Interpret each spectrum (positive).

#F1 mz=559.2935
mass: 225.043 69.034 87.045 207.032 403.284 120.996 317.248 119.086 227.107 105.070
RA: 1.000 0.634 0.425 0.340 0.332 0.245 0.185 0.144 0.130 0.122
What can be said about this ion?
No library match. Formula: undetermined. Low-mass fragments fit 119.086 C9H11+, 105.070 C8H9+, 87.045 C4H7O2+. Collision energy 27.5.

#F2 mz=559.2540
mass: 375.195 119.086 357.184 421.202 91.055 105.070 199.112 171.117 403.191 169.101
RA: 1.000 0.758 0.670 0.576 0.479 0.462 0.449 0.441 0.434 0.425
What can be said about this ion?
C30H39O10+; most likely C30H38O10 as [M+H]+. No structure assigned. Collision energy 27.5.

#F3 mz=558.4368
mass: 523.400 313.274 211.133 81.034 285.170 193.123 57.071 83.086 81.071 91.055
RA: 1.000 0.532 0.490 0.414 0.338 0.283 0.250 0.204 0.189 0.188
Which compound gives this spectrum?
Ion formula probably C31H60NO7+. Collision energy 27.5.

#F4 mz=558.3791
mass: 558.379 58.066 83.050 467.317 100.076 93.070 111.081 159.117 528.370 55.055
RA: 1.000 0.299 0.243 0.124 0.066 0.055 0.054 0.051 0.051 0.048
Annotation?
Ion formula probably C33H52NO6+. Collision energy 27.5.

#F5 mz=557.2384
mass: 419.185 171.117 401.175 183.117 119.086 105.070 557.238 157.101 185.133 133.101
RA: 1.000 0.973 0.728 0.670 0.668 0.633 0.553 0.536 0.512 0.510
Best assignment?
Ion formula probably C30H37O10+. Collision energy 27.5.

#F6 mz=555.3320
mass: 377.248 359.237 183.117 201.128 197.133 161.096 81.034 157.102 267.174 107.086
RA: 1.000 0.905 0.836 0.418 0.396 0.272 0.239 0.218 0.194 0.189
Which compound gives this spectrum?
Ion formula probably C33H47O7+. Collision energy 27.5.

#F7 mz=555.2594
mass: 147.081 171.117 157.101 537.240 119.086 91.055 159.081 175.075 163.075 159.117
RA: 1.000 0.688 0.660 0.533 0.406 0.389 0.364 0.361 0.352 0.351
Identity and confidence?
C31H39O9+; most likely C31H38O9 as [M+H]+. No structure assigned. Collision energy 27.5.

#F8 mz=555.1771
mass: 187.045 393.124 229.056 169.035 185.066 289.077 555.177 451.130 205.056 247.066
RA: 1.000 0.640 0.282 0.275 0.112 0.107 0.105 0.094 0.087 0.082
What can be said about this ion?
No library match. Tentative formulas, best first: C26H32N2NaO8S+ (score 0.32, explains 97%). Neutral losses: C6H10O5 to 393.124. Collision energy 27.5.

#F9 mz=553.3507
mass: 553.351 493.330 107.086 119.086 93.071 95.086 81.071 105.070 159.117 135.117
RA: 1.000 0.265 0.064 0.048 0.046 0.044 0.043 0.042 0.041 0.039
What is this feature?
Ion formula probably C32H50NaO6+. Collision energy 27.5.

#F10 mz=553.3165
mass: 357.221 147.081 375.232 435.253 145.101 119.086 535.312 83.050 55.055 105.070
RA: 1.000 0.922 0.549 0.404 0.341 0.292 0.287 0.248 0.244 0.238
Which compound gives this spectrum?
C33H45O7+; most likely C33H44O7 as [M+H]+. No structure assigned. Collision energy 27.5.

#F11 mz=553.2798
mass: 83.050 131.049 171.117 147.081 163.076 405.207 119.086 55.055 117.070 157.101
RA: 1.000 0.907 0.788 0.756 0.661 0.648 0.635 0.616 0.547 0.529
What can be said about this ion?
Ion formula probably C32H41O8+. Collision energy 27.5.

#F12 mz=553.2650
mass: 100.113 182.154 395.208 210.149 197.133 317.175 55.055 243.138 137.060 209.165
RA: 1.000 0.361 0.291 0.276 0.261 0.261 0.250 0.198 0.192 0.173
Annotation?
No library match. Formula: undetermined. Low-mass fragments fit 100.113 C6H14N+. Collision energy 27.5.

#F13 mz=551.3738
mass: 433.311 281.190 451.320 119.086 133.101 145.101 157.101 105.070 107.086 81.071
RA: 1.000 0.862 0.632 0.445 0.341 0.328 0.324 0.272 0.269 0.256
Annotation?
Ion formula probably C35H51O5+. Collision energy 27.5.

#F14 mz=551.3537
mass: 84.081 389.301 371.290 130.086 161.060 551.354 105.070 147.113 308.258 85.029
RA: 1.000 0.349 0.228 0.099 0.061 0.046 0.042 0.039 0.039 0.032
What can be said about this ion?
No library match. Tentative formulas, best first: C26H51N2O10+ (score 0.28, explains 87%). Neutral losses: C6H10O5 to 389.301, C6H12O6 to 371.290. Low-mass fragments fit 130.086 C6H12NO2+, 84.081 C5H10N+. Collision energy 27.5.

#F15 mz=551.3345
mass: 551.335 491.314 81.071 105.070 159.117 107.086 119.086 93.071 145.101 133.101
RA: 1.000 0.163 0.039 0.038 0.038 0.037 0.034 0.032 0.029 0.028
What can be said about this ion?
Ion formula probably C32H48NaO6+. Collision energy 27.5.

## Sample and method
Species named by the depositors: Melia azedarach
Acquired on: Q Exactive
Project: Reference metabolome of Melia azedarach, several tissues, redundant spectra removed
